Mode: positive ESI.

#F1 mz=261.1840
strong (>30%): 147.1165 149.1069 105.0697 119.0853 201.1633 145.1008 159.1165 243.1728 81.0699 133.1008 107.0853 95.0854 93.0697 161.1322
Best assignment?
Losses from the precursor: H2O to 243.1728, C2H4O2 to 201.1633. Low-mass fragments fit 147.1165 C11H15+, 119.0853 C9H11+, 105.0697 C8H9+. Formula: undetermined. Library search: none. RT 2.8 min.

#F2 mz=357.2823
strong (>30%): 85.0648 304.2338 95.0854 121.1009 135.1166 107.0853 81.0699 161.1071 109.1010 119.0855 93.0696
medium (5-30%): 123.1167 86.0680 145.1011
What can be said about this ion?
Likely formula C20H34O4 ([M+NH4]+, ion C20H38NO4+). What was isolated is the M+1 isotope of that ion. RT 4.2 min.

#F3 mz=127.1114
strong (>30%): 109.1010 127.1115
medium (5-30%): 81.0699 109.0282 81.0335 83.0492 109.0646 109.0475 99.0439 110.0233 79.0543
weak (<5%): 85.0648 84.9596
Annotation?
Losses from the precursor: H2O to 109.1010, C2H6O to 81.0699. Main product ions: 109.1010 C8H13+, 83.0492 C5H7O+, 81.0699 C6H9+, 79.0543 C6H7+. Likely formula C8H14O ([M+H]+, ion C8H15O+). Likely class: Organooxygen compounds. RT 3.5 min.
Chance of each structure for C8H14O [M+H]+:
- 6-octenal, CC=CCCCCC=O 0.19
- Cyclooctanone, O=C1CCCCCCC1 0.05
- 6-methylhept-5-enal, CC(C)=CCCCC=O 0.04
- 5-Octen-2-one, CCC=CCCC(C)=O 0.03
- not listed 0.69

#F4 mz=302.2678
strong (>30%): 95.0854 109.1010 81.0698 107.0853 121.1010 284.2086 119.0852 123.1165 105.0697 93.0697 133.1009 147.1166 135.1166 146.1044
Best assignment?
Candidate ion formulas, none certain: C17H36NO3+, score 0.51. Under C17H36NO3+: main product ions: 109.1010 C8H13+, 95.0854 C7H11+. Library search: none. RT 3.8 min.

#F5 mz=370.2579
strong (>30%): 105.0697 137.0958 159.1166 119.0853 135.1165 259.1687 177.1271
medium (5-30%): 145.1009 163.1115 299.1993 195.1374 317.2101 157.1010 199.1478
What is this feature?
Peaks explained: 259.1687 C17H23O2+, 159.1166 C12H15+, 137.0958 C9H13O+, 135.1165 C10H15+, 119.0853 C9H11+, 105.0697 C8H9+. Ion formula probably C20H36NO5+. RT 2.9 min.

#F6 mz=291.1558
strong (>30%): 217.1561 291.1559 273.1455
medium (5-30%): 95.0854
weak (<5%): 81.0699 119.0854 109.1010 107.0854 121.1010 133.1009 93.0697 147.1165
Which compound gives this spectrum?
Losses from the precursor: H2O to 273.1455, C2H2O3 to 217.1561. Peaks explained: 273.1455 C15H22NaO3+, 217.1561 C13H22NaO+, 95.0854 C7H11+, 81.0699 C6H9+. Likely formula C15H24O4 ([M+Na]+, ion C15H24NaO4+). RT 3.6 min.

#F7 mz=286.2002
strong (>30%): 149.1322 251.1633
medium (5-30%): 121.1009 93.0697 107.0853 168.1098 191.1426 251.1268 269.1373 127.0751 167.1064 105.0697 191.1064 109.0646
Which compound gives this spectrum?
Losses from the precursor: H2O + NH3 to 251.1633. Main product ions: 251.1633 C15H23O3+, 149.1322 C11H17+. Ion formula probably C15H28NO4+. RT 2.8 min.

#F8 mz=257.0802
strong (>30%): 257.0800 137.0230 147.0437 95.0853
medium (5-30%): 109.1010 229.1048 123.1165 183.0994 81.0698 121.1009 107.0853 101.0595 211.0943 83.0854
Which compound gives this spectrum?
Peaks explained: 147.0437 C9H7O2+, 137.0230 C7H5O3+. Ion formula C15H13O4+; adduct and structure open. RT 2.9 min.

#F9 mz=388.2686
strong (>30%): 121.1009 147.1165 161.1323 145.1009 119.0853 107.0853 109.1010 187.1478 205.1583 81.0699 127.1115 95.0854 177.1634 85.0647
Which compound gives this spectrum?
Main product ions: 161.1323 C12H17+, 147.1165 C11H15+, 121.1009 C9H13+. Ion formula probably C20H38NO6+. RT 3.3 min.

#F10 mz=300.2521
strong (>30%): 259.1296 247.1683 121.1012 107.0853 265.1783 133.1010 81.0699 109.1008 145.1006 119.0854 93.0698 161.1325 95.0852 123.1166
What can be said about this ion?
Ion formula probably C17H34NO3+. This scan alone may not settle the call. RT 3.5 min.

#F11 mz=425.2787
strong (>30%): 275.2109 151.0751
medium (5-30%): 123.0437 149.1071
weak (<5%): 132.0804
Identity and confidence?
Main product ions: 275.2109 C17H27N2O+, 151.0751 C9H11O2+. [M+H]+ of C26H36N2O3; best candidate, uncertain: CCCCN(Cc1ccccc1)C(=O)C1CCN(Cc2ccc(O)c(OCC)c2)CC1. Likely class: Piperidines. RT 3.7 min.
Chance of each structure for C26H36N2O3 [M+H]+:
- CCCCN(Cc1ccccc1)C(=O)C1CCN(Cc2ccc(O)c(OCC)c2)CC1 0.65
- not listed 0.35

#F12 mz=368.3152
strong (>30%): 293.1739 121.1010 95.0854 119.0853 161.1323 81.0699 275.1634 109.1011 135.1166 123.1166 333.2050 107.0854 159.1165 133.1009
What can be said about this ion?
Fragments: 121.1010 C9H13+, 95.0854 C7H11+. Likely formula C22H38O3 ([M+NH4]+, ion C22H42NO3+). RT 4.2 min.

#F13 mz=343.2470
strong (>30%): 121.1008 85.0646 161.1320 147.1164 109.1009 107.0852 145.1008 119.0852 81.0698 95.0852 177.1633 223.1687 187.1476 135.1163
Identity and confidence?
Peaks explained: 161.1320 C12H17+, 147.1164 C11H15+, 121.1008 C9H13+, 85.0646 C5H9O+. Ion formula probably C19H35O5+. RT 3.3 min.

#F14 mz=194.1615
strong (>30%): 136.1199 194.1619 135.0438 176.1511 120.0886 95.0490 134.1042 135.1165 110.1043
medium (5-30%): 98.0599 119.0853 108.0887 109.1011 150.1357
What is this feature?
Losses from the precursor: H2O to 176.1511. Ion formula C13H21O+; adduct and structure open. What was isolated is the M+1 isotope of that ion. RT 3.0 min.

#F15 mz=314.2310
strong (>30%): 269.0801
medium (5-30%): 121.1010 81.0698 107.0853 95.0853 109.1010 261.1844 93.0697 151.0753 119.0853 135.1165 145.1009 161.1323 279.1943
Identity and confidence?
Losses from the precursor: H2O + NH3 to 279.1943. Low-mass fragments fit 121.1010 C9H13+, 107.0853 C8H11+, 81.0698 C6H9+. Formula: undetermined. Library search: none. RT 3.6 min.

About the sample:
Mass spectrometer: Q Exactive
Sample metadata: run type: standard; extract: methanol-water (1:1); material: tobacco stain extract; method: C18 reverse phase, ESI positive, Q Exactive
Project: phase2 1000 teeth
Repository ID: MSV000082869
